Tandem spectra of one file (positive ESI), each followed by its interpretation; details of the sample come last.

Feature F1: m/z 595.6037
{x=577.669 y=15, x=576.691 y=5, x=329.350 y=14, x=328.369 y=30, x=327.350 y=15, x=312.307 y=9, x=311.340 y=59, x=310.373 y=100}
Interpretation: Tentative composition C38H77N2O2+. What was isolated is the M+2 isotope of that ion. Observed at 62.9 min.

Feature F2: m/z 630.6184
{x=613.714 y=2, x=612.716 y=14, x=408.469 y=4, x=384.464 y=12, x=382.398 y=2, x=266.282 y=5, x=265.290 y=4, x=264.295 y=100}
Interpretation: Tentative composition C42H80NO2+. A better scan would help confirm this. Observed at 63.0 min.

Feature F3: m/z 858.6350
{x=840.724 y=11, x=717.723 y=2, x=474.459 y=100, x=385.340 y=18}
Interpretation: Ion formula C51H89NO7P+; adduct and structure open. A better scan would help confirm this. Observed at 63.0 min.

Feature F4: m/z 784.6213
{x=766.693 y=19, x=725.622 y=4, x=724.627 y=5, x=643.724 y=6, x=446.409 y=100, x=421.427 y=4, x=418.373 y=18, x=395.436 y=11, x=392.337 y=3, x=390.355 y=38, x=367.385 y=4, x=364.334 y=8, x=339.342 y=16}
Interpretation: Tentative composition C45H87NO7P+. Observed at 63.2 min.

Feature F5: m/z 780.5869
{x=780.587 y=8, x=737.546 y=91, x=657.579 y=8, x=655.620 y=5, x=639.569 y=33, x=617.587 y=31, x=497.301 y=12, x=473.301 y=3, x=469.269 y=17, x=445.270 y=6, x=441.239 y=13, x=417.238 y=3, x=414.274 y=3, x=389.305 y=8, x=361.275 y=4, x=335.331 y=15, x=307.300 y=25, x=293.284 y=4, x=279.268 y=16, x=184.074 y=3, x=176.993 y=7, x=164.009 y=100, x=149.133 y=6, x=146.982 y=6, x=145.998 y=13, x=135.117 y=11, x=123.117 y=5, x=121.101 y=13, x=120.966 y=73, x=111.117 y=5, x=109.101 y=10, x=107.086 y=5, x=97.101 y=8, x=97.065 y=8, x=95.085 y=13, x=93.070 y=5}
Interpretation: Mass differences fit C2H8NO4P to 639.569. By mass alone: 149.133 C11H17+, 135.117 C10H15+, 123.117 C9H15+, 121.101 C9H13+, 111.117 C8H15+, 109.101 C8H13+, 107.086 C8H11+, 97.101 C7H13+, 97.065 C6H9O+, 95.085 C7H11+, 93.070 C7H9+. Observed at 63.2 min.

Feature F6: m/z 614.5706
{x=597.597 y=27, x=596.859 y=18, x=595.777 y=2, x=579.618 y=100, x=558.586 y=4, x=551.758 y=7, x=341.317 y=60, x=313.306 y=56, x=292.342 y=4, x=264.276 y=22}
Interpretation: Tentative composition C37H76NO5+. A better scan would help confirm this. Much of the strong signal is not assigned to this ion. Observed at 63.4 min.

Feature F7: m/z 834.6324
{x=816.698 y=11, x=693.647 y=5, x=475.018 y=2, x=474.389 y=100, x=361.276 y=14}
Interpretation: Tentative composition C49H89NO7P+. A better scan would help confirm this. Observed at 63.4 min.

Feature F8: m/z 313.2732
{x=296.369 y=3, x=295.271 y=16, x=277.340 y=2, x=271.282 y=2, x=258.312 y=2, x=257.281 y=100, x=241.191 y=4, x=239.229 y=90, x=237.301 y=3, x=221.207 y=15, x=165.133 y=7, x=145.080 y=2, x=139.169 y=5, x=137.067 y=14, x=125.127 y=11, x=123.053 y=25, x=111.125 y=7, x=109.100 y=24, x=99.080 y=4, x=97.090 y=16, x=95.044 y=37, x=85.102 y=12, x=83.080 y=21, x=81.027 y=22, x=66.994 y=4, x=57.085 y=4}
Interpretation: Tentative composition C19H37O3+. Observed at 63.5 min.

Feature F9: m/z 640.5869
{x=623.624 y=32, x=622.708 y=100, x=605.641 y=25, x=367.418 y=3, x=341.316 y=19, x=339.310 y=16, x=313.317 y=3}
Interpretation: Tentative composition C39H78NO5+. Much of the strong signal is not assigned to this ion. Observed at 63.5 min.

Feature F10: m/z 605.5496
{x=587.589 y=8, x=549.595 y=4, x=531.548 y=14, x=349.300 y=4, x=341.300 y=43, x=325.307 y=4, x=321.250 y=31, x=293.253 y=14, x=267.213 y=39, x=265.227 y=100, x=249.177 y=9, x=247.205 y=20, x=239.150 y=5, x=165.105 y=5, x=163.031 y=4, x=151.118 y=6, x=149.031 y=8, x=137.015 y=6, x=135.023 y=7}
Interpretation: Tentative composition C39H73O4+. A better scan would help confirm this. Observed at 63.5 min.

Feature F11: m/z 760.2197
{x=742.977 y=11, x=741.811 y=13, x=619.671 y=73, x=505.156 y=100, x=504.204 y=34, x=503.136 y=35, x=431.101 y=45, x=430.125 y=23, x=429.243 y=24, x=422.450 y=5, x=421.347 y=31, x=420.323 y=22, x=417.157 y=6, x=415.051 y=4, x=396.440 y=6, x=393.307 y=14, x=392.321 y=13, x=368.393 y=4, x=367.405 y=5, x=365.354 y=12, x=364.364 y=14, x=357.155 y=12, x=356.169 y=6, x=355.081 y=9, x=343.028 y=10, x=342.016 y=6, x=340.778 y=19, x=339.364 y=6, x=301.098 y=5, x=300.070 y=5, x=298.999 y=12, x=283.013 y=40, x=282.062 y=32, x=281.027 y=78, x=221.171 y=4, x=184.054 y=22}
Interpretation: Likely siloxane background ion. A better scan would help confirm this. Observed at 63.6 min.

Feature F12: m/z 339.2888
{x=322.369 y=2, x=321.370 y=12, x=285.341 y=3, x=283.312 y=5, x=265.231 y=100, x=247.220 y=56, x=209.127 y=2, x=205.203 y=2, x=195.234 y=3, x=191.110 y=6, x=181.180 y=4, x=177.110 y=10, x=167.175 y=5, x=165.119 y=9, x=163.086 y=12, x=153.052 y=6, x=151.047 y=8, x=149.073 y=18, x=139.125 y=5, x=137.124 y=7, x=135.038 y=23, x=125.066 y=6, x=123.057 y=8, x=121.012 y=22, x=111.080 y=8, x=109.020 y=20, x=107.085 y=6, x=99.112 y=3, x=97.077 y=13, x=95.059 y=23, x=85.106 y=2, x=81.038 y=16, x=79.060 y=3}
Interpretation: Ion formula C21H39O3+; adduct and structure open. A better scan would help confirm this. Observed at 63.6 min.

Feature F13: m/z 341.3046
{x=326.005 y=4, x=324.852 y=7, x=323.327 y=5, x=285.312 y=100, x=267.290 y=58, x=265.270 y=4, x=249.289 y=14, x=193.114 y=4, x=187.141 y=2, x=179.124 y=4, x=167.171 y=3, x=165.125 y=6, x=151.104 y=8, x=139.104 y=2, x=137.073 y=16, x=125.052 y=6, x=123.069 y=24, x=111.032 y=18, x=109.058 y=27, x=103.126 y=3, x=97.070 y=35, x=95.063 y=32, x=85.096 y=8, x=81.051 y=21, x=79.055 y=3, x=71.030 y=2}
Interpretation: Ion formula C21H41O3+; adduct and structure open. A better scan would help confirm this. Observed at 63.6 min.

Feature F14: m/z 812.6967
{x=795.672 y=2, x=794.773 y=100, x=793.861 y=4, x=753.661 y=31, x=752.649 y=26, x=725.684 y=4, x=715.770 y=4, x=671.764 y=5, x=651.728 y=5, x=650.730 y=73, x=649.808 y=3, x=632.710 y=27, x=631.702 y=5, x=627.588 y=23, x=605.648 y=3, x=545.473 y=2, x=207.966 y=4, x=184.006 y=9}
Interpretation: Ion formula C48H94NO8+; adduct and structure open. A better scan would help confirm this. Observed at 63.6 min.

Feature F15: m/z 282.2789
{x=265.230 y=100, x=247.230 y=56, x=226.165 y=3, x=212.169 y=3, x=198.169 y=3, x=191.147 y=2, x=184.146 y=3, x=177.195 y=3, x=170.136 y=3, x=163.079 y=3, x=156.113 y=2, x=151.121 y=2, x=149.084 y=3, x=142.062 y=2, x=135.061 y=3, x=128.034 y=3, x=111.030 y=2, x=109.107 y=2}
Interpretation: Ion formula C18H36NO+; adduct and structure open. A better scan would help confirm this. Much of the strong signal is not assigned to this ion. Observed at 63.6 min.

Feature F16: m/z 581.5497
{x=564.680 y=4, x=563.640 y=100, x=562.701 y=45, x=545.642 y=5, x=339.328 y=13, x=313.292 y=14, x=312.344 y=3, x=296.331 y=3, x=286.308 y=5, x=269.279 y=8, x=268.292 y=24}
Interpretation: Tentative composition C37H73O4+. Much of the strong signal is not assigned to this ion. Observed at 63.7 min.

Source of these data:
Sample origin: Homo sapiens
Acquired on: LTQ Orbitrap Velos
Preparation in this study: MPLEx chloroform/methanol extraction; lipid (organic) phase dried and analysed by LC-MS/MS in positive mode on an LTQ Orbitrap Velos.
Time: 18 hours
Method: lipidomics, positive mode
Material: Calu-3 2B4 cells
Treatment: MERS-CoV delta16 mutant infection
Dataset: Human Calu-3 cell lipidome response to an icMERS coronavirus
